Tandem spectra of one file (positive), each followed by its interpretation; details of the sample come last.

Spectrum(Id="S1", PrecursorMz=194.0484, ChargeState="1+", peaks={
    58.971: 11,
    84.045: (11, "C4H6NO+"),
    100.022: (40, "C4H6NS+ loss of C2H6O4"),
    112.022: (15, "C5H6NS+ loss of CH6O4"),
    121.915: 9,
    127.028: 9,
    130.032: (18, "C5H8NOS+ loss of CH2O2 + H2O"),
    135.044: 17,
    141.971: 21,
    142.979: 14,
    144.074: 9,
    146.027: (100, "C5H8NO2S+ loss of CH4O2"),
    158.028: (67, "C6H8NO2S+ loss of 2 H2O"),
    170.973: 48,
    176.038: (16, "C6H10NO3S+ loss of H2O"),
    188.925: 38
})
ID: Likely formula C6H11NO4S ([M+H]+, ion C6H12NO4S+). Eluted at 0.9 min.

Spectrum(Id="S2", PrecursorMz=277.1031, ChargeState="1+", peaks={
    84.045: (100, "C4H6NO+"),
    85.048: 3,
    102.055: (17, "C4H8NO2+"),
    130.050: (43, "C5H8NO3+"),
    148.061: (30, "C5H10NO4+"),
    167.082: (6, "C8H11N2O2+"),
    195.076: (8, "C9H11N2O3+ loss of CH6O4"),
    213.086: 7,
    223.072: 4,
    241.082: (26, "C10H13N2O5+ loss of 2 H2O"),
    259.092: (7, "C10H15N2O6+ loss of H2O")
})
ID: Tentatively Glu-glu, NC(CCC(=O)O)C(=O)NC(CCC(=O)O)C(=O)O or a related isomer (C10H16N2O7, [M+H]+). Likely class: Carboxylic acids and derivatives. Eluted at 1.1 min.
Chance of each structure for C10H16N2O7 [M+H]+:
- 64% Glu-glu, NC(CCC(=O)O)C(=O)NC(CCC(=O)O)C(=O)O
- 3% .gamma.-Glutamyl-L-glutamic Acid, NC(CCC(=O)NC(CCC(=O)O)C(=O)O)C(=O)O
- 33% other

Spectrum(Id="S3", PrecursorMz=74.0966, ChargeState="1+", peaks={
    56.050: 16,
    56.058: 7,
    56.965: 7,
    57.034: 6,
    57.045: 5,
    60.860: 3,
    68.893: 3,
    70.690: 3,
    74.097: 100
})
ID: Ion formula probably C4H12N+. This spectrum alone may not be enough to confirm it. Eluted at 1.2 min.

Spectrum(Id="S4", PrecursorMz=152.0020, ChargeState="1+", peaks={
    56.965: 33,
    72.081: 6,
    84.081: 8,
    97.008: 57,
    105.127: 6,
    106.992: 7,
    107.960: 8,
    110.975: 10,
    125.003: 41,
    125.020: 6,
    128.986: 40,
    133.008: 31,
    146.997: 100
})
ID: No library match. No formula scored well. Eluted at 1.2 min.

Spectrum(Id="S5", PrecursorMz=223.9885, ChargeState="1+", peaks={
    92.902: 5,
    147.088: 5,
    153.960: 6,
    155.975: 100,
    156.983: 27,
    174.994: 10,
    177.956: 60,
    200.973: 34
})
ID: Reads as inorganic or metal-containing ion. Eluted at 1.3 min.

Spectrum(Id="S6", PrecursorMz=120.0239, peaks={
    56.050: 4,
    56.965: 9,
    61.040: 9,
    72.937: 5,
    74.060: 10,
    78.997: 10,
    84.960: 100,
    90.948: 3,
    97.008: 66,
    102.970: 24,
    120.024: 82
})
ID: Reads as inorganic or metal-containing ion. Eluted at 1.3 min.

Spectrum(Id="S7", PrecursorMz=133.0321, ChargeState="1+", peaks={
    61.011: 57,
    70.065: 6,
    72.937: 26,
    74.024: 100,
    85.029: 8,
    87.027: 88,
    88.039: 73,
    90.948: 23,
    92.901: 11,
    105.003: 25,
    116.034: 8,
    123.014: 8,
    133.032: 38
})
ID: Composition C5H9O2S+; not identified further. A better scan would help confirm this. Some main peaks are unassigned, so the spectrum may be mixed. Eluted at 1.5 min.

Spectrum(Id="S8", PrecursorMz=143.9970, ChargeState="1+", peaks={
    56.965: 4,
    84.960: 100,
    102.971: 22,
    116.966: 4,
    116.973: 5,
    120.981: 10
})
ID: Reads as inorganic or metal-containing ion. Eluted at 1.6 min.

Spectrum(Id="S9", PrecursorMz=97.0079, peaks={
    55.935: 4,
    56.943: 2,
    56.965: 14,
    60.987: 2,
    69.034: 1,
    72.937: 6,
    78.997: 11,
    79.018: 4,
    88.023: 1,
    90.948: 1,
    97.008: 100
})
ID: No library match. No formula scored well. Mass differences fit H2O to 78.997, 2 H2O to 60.987. Eluted at 1.6 min.

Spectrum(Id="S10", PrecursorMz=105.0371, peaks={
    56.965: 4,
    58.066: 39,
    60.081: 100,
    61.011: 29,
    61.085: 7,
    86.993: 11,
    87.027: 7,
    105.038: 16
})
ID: Likely formula C4H8OS ([M+H]+, ion C4H9OS+). Eluted at 1.6 min.

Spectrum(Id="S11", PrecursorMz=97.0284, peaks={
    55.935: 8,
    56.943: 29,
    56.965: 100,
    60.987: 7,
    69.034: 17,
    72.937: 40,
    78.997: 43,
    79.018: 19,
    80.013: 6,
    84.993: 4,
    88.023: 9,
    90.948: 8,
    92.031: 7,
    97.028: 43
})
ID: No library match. No formula scored well. Mass differences fit H2O to 79.018, CO to 69.034. Eluted at 1.7 min.

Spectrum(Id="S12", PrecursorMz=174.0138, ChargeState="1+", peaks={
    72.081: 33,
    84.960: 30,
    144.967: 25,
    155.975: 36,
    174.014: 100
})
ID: Reads as inorganic or metal-containing ion. Eluted at 1.9 min.

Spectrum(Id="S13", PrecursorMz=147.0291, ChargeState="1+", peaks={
    56.965: 3,
    61.029: (7, "C2H5O2+ loss of C3H2O3"),
    68.997: (48, "C3HO2+ loss of C2H6O3"),
    72.081: 26,
    84.081: 7,
    87.008: (23, "C3H3O3+ loss of C2H4O2"),
    88.953: 9,
    97.008: 17,
    112.112: 4,
    120.024: 4,
    123.965: 3,
    129.019: (100, "C5H5O4+ loss of H2O")
})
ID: [M+H]+ of C5H6O5, probably Acetonedicarboxylic acid, O=C(O)CC(=O)CC(=O)O. Eluted at 2.0 min.
Chance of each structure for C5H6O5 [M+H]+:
- 70% Acetonedicarboxylic acid, O=C(O)CC(=O)CC(=O)O
- 30% other

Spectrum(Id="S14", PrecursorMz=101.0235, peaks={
    55.018: (66, "C3H3O+ loss of CH2O2"),
    55.055: 31,
    56.965: 55,
    59.061: 26,
    60.045: 4,
    60.958: 16,
    72.045: 10,
    73.029: (100, "C3H5O2+ loss of CO"),
    74.903: 4,
    78.997: 6,
    79.018: 6,
    83.050: 7,
    84.960: 7,
    86.121: 5,
    88.023: 6,
    90.019: 4,
    97.008: 26,
    99.004: 9,
    101.024: (10, "C4H5O3+ (precursor)")
})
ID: Composition C4H5O3+; not identified further. Eluted at 2.3 min.
Chance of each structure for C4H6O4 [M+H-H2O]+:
- 30% Succinic acid, O=C(O)CCC(=O)O
- 70% other

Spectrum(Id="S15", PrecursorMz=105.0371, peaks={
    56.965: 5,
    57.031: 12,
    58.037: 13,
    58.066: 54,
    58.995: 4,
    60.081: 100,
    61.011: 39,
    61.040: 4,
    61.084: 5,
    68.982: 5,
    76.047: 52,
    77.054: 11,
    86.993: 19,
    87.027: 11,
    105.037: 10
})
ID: Likely formula C4H8OS ([M+H]+, ion C4H9OS+). Eluted at 2.3 min.

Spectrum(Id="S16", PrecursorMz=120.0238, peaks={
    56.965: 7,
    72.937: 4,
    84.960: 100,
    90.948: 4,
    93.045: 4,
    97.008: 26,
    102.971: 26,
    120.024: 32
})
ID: Reads as inorganic or metal-containing ion. Eluted at 2.8 min.

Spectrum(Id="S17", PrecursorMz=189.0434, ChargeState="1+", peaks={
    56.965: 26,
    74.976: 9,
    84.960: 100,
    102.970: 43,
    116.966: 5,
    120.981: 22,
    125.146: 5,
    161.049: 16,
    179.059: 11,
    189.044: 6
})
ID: Probably not a sample metabolite as such: calcium adduct ion, CaC6H13O4+. Eluted at 3.0 min.

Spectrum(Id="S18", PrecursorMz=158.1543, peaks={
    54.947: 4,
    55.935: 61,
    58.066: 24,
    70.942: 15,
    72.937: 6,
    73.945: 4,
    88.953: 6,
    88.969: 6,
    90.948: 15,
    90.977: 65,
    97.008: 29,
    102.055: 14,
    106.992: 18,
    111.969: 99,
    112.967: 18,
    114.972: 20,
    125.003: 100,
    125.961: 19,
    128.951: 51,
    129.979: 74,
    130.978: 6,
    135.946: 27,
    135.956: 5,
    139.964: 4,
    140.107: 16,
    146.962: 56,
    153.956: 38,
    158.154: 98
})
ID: Ion formula probably C9H20NO+. Some main peaks are unassigned, so the spectrum may be mixed. Eluted at 3.1 min.

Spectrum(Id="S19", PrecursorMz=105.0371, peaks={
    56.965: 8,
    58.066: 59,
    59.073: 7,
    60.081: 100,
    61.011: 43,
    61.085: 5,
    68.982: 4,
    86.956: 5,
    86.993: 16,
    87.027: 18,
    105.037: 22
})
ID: Likely formula C4H8OS ([M+H]+, ion C4H9OS+). Eluted at 3.1 min.

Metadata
Sample: method: positive mode, data-dependent MS2, Q Exactive; run type: pooled QC
Study: Metabolomics Workbench ST000288 - GNPS - Metabolomic profiling of AML Cell Lines
Tags: Metabolomics Workbench, ST000288, In vitro study
Repository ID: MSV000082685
